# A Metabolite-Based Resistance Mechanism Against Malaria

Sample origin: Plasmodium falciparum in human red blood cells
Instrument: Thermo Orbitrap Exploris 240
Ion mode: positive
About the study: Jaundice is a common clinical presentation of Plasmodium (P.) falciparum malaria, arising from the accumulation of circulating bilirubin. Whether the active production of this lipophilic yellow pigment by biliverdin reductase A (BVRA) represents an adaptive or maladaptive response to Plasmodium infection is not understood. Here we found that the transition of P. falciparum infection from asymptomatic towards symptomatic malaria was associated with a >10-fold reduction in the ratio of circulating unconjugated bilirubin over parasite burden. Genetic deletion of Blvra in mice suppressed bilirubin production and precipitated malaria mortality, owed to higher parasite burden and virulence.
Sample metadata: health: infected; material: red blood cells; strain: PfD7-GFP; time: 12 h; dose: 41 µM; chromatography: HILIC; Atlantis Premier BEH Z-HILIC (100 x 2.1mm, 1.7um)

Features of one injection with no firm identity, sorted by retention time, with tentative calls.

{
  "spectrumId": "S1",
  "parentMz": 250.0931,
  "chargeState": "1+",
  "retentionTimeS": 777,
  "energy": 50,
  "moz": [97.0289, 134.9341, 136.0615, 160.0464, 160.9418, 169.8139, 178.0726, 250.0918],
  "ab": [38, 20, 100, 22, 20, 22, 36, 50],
  "label": ["C5H5O2+", "", "C5H6N5+", "", "", "", "C7H8N5O+", "precursor"]
}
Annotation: Tentative composition C10H12N5O3+. May be an in-source fragment. Estimated probability 0.75.

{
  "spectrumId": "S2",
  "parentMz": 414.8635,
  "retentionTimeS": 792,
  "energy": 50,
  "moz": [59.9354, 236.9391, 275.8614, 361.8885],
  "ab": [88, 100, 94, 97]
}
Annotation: Reads as inorganic or metal-containing ion. Estimated probability 0.65.

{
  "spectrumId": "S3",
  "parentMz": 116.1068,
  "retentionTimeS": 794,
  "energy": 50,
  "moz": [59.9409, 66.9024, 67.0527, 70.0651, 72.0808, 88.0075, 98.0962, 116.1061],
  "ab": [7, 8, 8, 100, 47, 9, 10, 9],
  "label": ["", "", "", "C4H8N+", "C4H10N+", "", "C6H12N+", "precursor"]
}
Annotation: Ion formula C6H14NO+; adduct and structure open. A better scan would help confirm this. Estimated probability 0.98. The spectrum may be mixed.
